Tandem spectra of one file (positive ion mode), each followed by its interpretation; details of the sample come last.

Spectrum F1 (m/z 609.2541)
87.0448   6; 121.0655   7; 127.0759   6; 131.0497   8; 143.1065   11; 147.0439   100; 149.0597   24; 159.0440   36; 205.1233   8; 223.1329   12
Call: Ion formula probably C30H41O13+. It comes off at 5.5 min.
Annotated peaks: 87.0448: C4H7O2+; 121.0655: C8H9O+; 127.0759: C7H11O2+; 131.0497: C9H7O+; 143.1065: C8H15O2+; 147.0439: C9H7O2+; 149.0597: C9H9O2+; 159.0440: C10H7O2+; 205.1233: C13H17O2+; 223.1329: C13H19O3+

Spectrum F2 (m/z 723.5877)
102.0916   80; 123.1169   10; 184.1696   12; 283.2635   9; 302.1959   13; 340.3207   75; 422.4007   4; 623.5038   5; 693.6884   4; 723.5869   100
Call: C42H79N2O7+; most likely C42H78N2O7 as [M+H]+. No structure assigned. It comes off at 7.3 min.
Ranked candidates for C42H78N2O7 [M+H]+: CCCCCCCCCCCCCCCC(=O)OCCN1C(C)(C)CC(OC(=O)CCC(=O)OC2CC(C)(C)N(CCO)C(C)(C)C2)CC1(C)C (in silico): 0.19; something else: 0.81
Annotated peaks: 102.0916: C5H12NO+; 123.1169: C9H15+; 184.1696: C11H22NO+; 283.2635: C18H35O2+; 302.1959: C15H28NO5+; 340.3207: C21H42NO2+; 422.4007: C27H52NO2+; 623.5038: C41H67O4+; 723.5869: C42H79N2O7+ precursor

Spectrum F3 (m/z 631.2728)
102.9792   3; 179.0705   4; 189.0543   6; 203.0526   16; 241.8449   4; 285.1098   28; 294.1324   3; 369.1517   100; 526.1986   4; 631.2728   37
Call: Ion formula probably C31H44NaO12+. It comes off at 6.9 min.
Annotated peaks: 189.0543: C11H9O3+; 203.0526: C6H12NaO6+; 285.1098: C15H18NaO4+; 369.1517: C16H26NaO8+; 631.2728: C31H44NaO12+ precursor

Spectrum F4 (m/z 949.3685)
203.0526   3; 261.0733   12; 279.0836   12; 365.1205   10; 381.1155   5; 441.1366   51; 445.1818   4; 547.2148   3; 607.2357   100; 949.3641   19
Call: C44H62NaO21+; most likely C44H62O21 as [M+Na]+. No structure assigned. Another ion of the same compound would help confirm this. It comes off at 6.1 min.
Annotated peaks: 261.0733: C12H14NaO5+; 279.0836: C12H16NaO6+; 365.1205: C16H22NaO8+; 381.1155: C16H22NaO9+; 441.1366: C18H26NaO11+; 607.2357: C28H40NaO13+; 949.3641: C44H62NaO21+ precursor

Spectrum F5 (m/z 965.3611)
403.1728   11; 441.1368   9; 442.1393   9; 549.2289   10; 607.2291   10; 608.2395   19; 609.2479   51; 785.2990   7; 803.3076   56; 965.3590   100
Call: C44H62NaO22+; most likely C44H62O22 as [M+Na]+. No structure assigned. This scan alone may not settle the call. It comes off at 5.7 min.
Annotated peaks: 403.1728: C20H28NaO7+; 441.1368: C18H26NaO11+; 549.2289: C26H38NaO11+; 785.2990: C38H50NaO16+; 803.3076: C38H52NaO17+; 965.3590: C44H62NaO22+ precursor

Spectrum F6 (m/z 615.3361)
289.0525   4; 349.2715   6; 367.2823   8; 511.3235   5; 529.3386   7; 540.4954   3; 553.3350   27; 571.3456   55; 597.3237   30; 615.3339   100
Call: C29H52NaO12+; most likely C29H52O12 as [M+Na]+. No structure assigned. It comes off at 6.0 min.
Annotated peaks: 289.0525: C9H14NaO9+; 349.2715: C20H38NaO3+; 367.2823: C20H40NaO4+; 511.3235: C26H48NaO8+; 529.3386: C28H49O9+ (CH3NaO3 lost); 553.3350: C28H50NaO9+ (CH2O3 lost); 571.3456: C28H52NaO10+ (CO2 lost); 597.3237: C29H50NaO11+ (H2O lost); 615.3339: C29H52NaO12+ precursor

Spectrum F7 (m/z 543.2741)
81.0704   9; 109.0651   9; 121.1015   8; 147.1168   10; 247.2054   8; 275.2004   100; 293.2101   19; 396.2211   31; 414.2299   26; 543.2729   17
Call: Formula candidates: C26H43N2O8S+, score 0.51. If C26H43N2O8S+: fragments: 396.2211 C21H34NO4S+, 293.2101 C18H29O3+, 275.2004 C18H27O2+, 247.2054 C17H27O+, 147.1168 C11H15+, 121.1015 C9H13+, 109.0651 C7H9O+, 81.0704 C6H9+. It comes off at 6.1 min.

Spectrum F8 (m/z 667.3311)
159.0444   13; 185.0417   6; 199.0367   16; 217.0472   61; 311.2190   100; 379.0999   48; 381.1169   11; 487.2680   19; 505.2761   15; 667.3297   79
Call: C32H52NaO13+; most likely C32H52O13 as [M+Na]+. No structure assigned. This scan alone may not settle the call. It comes off at 6.0 min.
Annotated peaks: 159.0444: C10H7O2+; 185.0417: C6H10NaO5+; 199.0367: C10H8NaO3+; 217.0472: C10H10NaO4+; 311.2190: C16H32NaO4+; 379.0999: C16H20NaO9+; 487.2680: C26H40NaO7+; 505.2761: C26H42NaO8+; 667.3297: C32H52NaO13+ precursor

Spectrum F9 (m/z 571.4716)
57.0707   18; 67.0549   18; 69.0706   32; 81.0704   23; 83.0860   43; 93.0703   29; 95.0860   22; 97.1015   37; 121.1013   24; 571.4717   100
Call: Ion formula probably C37H63O4+. It comes off at 7.6 min.
Annotated peaks: 57.0707: C4H9+; 67.0549: C5H7+; 69.0706: C5H9+; 81.0704: C6H9+; 83.0860: C6H11+; 93.0703: C7H9+; 95.0860: C7H11+; 97.1015: C7H13+; 121.1013: C9H13+; 571.4717: C37H63O4+ precursor

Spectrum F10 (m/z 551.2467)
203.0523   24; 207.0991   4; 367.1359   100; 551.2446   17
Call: Ion formula probably C26H40NaO11+. It comes off at 5.6 min.
Annotated peaks: 203.0523: C6H12NaO6+; 367.1359: C16H24NaO8+; 551.2446: C26H40NaO11+ precursor

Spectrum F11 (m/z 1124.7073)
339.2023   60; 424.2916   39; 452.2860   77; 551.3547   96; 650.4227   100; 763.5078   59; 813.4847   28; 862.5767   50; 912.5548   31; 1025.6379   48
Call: Tentatively the lipid PC 18:0;O (C26H52NO9P, [2M+NH4]+). Another ion of the same compound would help confirm this. It comes off at 7.6 min.
Annotated peaks: 1025.6379: C47H99N2O17P2+ (C5H9NO lost)

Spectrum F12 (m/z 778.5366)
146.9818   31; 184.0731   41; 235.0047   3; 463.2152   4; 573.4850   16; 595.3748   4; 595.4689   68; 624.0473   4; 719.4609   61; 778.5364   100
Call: Ion formula probably C42H78NNaO8P+. Likely class: Glycerophospholipids. It comes off at 7.2 min.
Annotated peaks: 146.9818: C2H5NaO4P+; 573.4850: C35H66NaO4+; 719.4609: C39H69NaO8P+ (C3H9N lost); 778.5364: C42H78NNaO8P+ precursor

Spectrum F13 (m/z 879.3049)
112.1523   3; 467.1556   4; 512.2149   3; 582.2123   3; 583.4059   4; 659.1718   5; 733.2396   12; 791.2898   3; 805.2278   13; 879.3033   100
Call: Ion formula probably C40H51N2O20+. Another ion of the same compound would help confirm this. It comes off at 6.4 min.
Annotated peaks: 512.2149: C24H34NO11+; 659.1718: C30H31N2O15+; 791.2898: C37H47N2O17+ (C3H4O3 lost); 805.2278: C36H41N2O19+ (C4H10O lost); 879.3033: C40H51N2O20+ precursor

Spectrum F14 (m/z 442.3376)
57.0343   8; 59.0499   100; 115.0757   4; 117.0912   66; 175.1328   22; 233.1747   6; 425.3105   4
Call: Likely PPG (7), CC(O)COC(C)COC(C)COC(C)COC(C)COC(C)COC(C)CO (C21H44O8, [M+NH4]+). Likely class: Organooxygen compounds. It comes off at 6.2 min.
Ranked candidates for C21H44O8 [M+NH4]+: PPG (7), CC(O)COC(C)COC(C)COC(C)COC(C)COC(C)COC(C)CO: 0.86; CC(O)COCC(C)OCC(C)OCC(C)OCC(C)OCC(C)OCC(C)O: 0.03; something else: 0.11
Annotated peaks: 57.0343: C3H5O+; 59.0499: C3H7O+; 117.0912: C6H13O2+; 175.1328: C9H19O3+; 233.1747: C12H25O4+; 425.3105: C21H45O8+ (NH3 lost)

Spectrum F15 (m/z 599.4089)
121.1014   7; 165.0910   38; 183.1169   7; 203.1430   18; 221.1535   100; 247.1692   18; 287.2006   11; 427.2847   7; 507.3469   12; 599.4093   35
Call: Ion formula probably C40H55O4+. It comes off at 7.4 min.
Annotated peaks: 121.1014: C9H13+; 165.0910: C10H13O2+; 183.1169: C14H15+; 203.1430: C14H19O+; 221.1535: C14H21O2+; 247.1692: C16H23O2+; 287.2006: C19H27O2+; 427.2847: C27H39O4+; 507.3469: C33H47O4+ (C7H8 lost); 599.4093: C40H55O4+ precursor

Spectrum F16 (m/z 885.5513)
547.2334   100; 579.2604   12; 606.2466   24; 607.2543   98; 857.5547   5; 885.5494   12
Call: Tentatively Pheophytin-b, C=Cc1c(C)c2cc3nc(c4c5[nH]c(cc6nc(cc1[nH]2)C(C=O)=C6CC)c(C)c5C(=O)C4C(=O)OC)C(CCC(=O)OCC=C(C)CCCC(C)CCCC(C)CCCC(C)C)C3C or a related isomer (C55H72N4O6, [M+H]+). It comes off at 7.7 min.
Ranked candidates for C55H72N4O6 [M+H]+: Pheophytin-b, C=Cc1c(C)c2cc3nc(c4c5[nH]c(cc6nc(cc1[nH]2)C(C=O)=C6CC)c(C)c5C(=O)C4C(=O)OC)C(CCC(=O)OCC=C(C)CCCC(C)CCCC(C)CCCC(C)C)C3C: 0.67; something else: 0.33
Annotated peaks: 547.2334: C33H31N4O4+; 579.2604: C34H35N4O5+; 606.2466: C35H34N4O6+•; 607.2543: C35H35N4O6+; 857.5547: C54H73N4O5+ (CO lost); 885.5494: C55H73N4O6+ precursor

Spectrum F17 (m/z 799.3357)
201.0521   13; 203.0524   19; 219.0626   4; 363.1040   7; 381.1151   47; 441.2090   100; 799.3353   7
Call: C36H56NaO18+; most likely C36H56O18 as [M+Na]+. No structure assigned. Likely class: Prenol lipids. It comes off at 5.8 min.
Annotated peaks: 201.0521: C10H10NaO3+; 203.0524: C6H12NaO6+; 363.1040: C16H20NaO8+; 381.1151: C16H22NaO9+; 441.2090: C20H34NaO9+; 799.3353: C36H56NaO18+ precursor

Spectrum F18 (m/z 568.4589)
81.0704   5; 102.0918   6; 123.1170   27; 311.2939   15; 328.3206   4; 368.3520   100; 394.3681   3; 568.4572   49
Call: C33H62NO6+; most likely C33H61NO6 as [M+H]+. No structure assigned. Likely class: Fatty Acyls. This scan alone may not settle the call. It comes off at 7.8 min.
Ranked candidates for C33H61NO6 [M+H]+: CCCCCCCCCCCCCCCCCC(=O)OCCN1C(C)(C)CC(OC(=O)CCC(=O)O)CC1(C)C (in silico): 0.20; something else: 0.80
Annotated peaks: 81.0704: C6H9+; 102.0918: C5H12NO+; 123.1170: C9H15+; 311.2939: C20H39O2+; 368.3520: C23H46NO2+; 568.4572: C33H62NO6+ precursor

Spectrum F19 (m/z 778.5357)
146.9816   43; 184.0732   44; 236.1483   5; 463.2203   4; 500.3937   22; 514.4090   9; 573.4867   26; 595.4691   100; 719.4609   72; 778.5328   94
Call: Ion formula probably C42H78NNaO8P+. Likely class: Glycerophospholipids. It comes off at 7.7 min.
Annotated peaks: 146.9816: C2H5NaO4P+; 236.1483: C10H22NO5+; 719.4609: C39H69NaO8P+ (C3H9N lost); 778.5328: C42H78NNaO8P+ precursor

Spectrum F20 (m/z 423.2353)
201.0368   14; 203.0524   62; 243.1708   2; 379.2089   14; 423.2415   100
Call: Formula candidates: C21H36NaO7+, score 0.47. It comes off at 5.6 min.

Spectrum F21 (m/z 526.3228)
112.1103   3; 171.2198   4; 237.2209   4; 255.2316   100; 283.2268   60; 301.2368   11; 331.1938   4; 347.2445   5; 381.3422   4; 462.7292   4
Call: Ion formula probably C24H48NO11+. This scan alone may not settle the call. It comes off at 6.2 min.
Ranked candidates for C24H44O11 [M+NH4]+: CC(O)CCC1C(C)CC(OC2OC(COC3OCC(O)(CO)C3O)C(O)C(O)C2O)CC1(C)C: 0.04; CC(O)CCC1C(C)CC(OC2OC(COC3OCC(O)C(O)C3O)C(O)C(O)C2O)CC1(C)C: 0.04; CC(CCC1C(C)CC(O)CC1(C)C)OC1OC(COC2OCC(O)(CO)C2O)C(O)C(O)C1O: 0.03; something else: 0.89
Annotated peaks: 255.2316: C16H31O2+; 283.2268: C17H31O3+; 301.2368: C17H33O4+; 347.2445: C18H35O6+

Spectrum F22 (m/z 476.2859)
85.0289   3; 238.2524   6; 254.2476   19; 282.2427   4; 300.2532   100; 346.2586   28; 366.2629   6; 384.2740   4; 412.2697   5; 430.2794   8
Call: C23H42NO9+; most likely C23H41NO9 as [M+H]+. No structure assigned. Likely class: Carboxylic acids and derivatives. It comes off at 6.6 min.
Annotated peaks: 238.2524: C16H32N+; 254.2476: C16H32NO+; 282.2427: C17H32NO2+; 300.2532: C17H34NO3+; 346.2586: C18H36NO5+; 366.2629: C21H36NO4+; 384.2740: C21H38NO5+ (C2H4O4 lost); 412.2697: C22H38NO6+ (CH2O2 + H2O lost); 430.2794: C22H40NO7+ (CH2O2 lost)

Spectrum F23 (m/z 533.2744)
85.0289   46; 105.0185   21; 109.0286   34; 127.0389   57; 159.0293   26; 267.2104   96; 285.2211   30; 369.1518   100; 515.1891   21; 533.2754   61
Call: Composition C29H41O9+; not identified further. It comes off at 5.7 min.
Annotated peaks: 85.0289: C4H5O2+; 105.0185: C3H5O4+; 109.0286: C6H5O2+; 127.0389: C6H7O3+; 159.0293: C6H7O5+; 267.2104: C20H27+; 285.2211: C20H29O+; 533.2754: C29H41O9+ precursor

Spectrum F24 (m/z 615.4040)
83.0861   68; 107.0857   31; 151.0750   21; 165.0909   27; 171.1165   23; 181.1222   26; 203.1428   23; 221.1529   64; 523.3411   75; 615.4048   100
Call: Ion formula probably C40H55O5+. It comes off at 7.3 min.
Annotated peaks: 83.0861: C6H11+; 107.0857: C8H11+; 151.0750: C9H11O2+; 165.0909: C10H13O2+; 171.1165: C13H15+; 181.1222: C11H17O2+; 203.1428: C14H19O+; 221.1529: C14H21O2+; 523.3411: C33H47O5+ (C7H8 lost); 615.4048: C40H55O5+ precursor

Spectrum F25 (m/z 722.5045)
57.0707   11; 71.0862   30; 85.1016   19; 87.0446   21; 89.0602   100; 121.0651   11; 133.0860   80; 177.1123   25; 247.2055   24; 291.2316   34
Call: Tentatively CCCCCCCCCc1ccc(OCCOCCOCCOCCOCCOCCOCCOCCOCCOCCOCCO)cc1 or a related isomer (C37H68O12, [M+NH4]+). Likely class: Phenol ethers. It comes off at 8.4 min.
Ranked candidates for C37H68O12 [M+NH4]+: CCCCCCCCCc1ccc(OCCOCCOCCOCCOCCOCCOCCOCCOCCOCCOCCO)cc1: 0.37; CCCCCCC(C)(C)c1ccc(OCCOCCOCCOCCOCCOCCOCCOCCOCCOCCOCCO)cc1: 0.11; CCC(C)CCC(CC)c1ccc(OCCOCCOCCOCCOCCOCCOCCOCCOCCOCCOCCO)cc1: 0.06; something else: 0.46
Annotated peaks: 57.0707: C4H9+; 71.0862: C5H11+; 85.1016: C6H13+; 87.0446: C4H7O2+; 89.0602: C4H9O2+; 121.0651: C8H9O+; 133.0860: C6H13O3+; 177.1123: C8H17O4+; 247.2055: C17H27O+; 291.2316: C19H31O2+

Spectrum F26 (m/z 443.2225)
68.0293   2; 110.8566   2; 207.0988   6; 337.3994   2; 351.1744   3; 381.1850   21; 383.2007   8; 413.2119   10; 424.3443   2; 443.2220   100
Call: Ion formula probably C16H32N6NaO7+. It comes off at 6.6 min.
Annotated peaks: 351.1744: C13H24N6NaO4+ (C3H8O3 lost); 381.1850: C14H26N6NaO5+ (C2H6O2 lost); 383.2007: C14H28N6NaO5+ (C2H4O2 lost); 413.2119: C15H30N6NaO6+ (CH2O lost); 443.2220: C16H32N6NaO7+ precursor

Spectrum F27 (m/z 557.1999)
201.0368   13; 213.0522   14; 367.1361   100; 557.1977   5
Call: Ion formula probably C27H34NaO11+. Another ion of the same compound would help confirm this. It comes off at 6.6 min.
Annotated peaks: 201.0368: C6H10NaO6+; 213.0522: C11H10NaO3+; 367.1361: C16H24NaO8+; 557.1977: C27H34NaO11+ precursor

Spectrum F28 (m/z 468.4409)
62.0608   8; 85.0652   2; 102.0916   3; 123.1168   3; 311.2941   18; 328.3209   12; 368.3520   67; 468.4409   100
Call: [M+H]+ of C29H57NO3; probably CCCCCCCCCCCCCCCCCC(=O)OCCN1C(C)(C)CC(O)CC1(C)C or a near isomer. Likely class: Fatty Acyls. It comes off at 7.7 min.
Ranked candidates for C29H57NO3 [M+H]+: CCCCCCCCCCCCCCCCCC(=O)OCCN1C(C)(C)CC(O)CC1(C)C: 0.71; something else: 0.29
Annotated peaks: 62.0608: C2H8NO+; 102.0916: C5H12NO+; 123.1168: C9H15+; 311.2941: C20H39O2+; 328.3209: C20H42NO2+; 368.3520: C23H46NO2+; 468.4409: C29H58NO3+ precursor

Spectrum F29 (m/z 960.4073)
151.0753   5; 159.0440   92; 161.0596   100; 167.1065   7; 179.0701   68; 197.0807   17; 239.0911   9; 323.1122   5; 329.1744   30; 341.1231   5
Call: Ion formula probably C44H66NO22+. It comes off at 5.8 min.
Annotated peaks: 151.0753: C9H11O2+; 159.0440: C10H7O2+; 161.0596: C10H9O2+; 167.1065: C10H15O2+; 179.0701: C10H11O3+; 197.0807: C10H13O4+; 239.0911: C12H15O5+; 323.1122: C16H19O7+; 329.1744: C20H25O4+; 341.1231: C16H21O8+

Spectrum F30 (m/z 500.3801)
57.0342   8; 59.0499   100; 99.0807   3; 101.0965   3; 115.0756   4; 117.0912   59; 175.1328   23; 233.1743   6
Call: Likely PPG (8), CC(O)COC(C)COC(C)COC(C)COC(C)COC(C)COC(C)COC(C)CO (C24H50O9, [M+NH4]+). Likely class: Organooxygen compounds. It comes off at 6.6 min.
Ranked candidates for C24H50O9 [M+NH4]+: PPG (8), CC(O)COC(C)COC(C)COC(C)COC(C)COC(C)COC(C)COC(C)CO: 0.72; CC(O)COC(C)COC(C)COC(C)COCC(C)OCC(C)OCC(C)OCC(C)O: 0.06; something else: 0.22
Annotated peaks: 57.0342: C3H5O+; 59.0499: C3H7O+; 117.0912: C6H13O2+; 175.1328: C9H19O3+; 233.1743: C12H25O4+

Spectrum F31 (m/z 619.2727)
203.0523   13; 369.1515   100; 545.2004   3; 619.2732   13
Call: Ion formula probably C30H44NaO12+. It comes off at 6.2 min.
Annotated peaks: 203.0523: C6H12NaO6+; 369.1515: C16H26NaO8+; 619.2732: C30H44NaO12+ precursor

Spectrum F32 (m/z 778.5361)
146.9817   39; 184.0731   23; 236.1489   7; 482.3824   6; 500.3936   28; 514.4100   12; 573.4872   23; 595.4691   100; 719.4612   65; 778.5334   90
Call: Ion formula probably C42H78NNaO8P+. Likely class: Glycerophospholipids. It comes off at 8.2 min.
Annotated peaks: 146.9817: C2H5NaO4P+; 236.1489: C10H22NO5+; 719.4612: C39H69NaO8P+ (C3H9N lost); 778.5334: C42H78NNaO8P+ precursor

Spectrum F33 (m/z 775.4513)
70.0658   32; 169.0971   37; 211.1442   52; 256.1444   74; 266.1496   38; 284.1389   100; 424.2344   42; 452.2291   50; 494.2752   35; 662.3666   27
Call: Small ions: 70.0658 C4H8N+. Often a marker: 70.0658 (proline immonium); isomers are possible. It comes off at 6.5 min.

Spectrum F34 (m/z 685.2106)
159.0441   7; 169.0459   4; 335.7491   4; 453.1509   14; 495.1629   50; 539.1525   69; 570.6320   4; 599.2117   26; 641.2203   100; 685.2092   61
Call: Composition C34H37O15+; not identified further. This scan alone may not settle the call. It comes off at 5.8 min.

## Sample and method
Organism: Rotheca myricoides
MS platform: Orbitrap Fusion
Study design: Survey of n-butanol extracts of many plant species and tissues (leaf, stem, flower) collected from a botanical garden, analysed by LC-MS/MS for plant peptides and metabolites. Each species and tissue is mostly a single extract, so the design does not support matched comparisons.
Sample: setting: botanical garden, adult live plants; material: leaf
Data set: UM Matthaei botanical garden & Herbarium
Keywords: Plant peptides
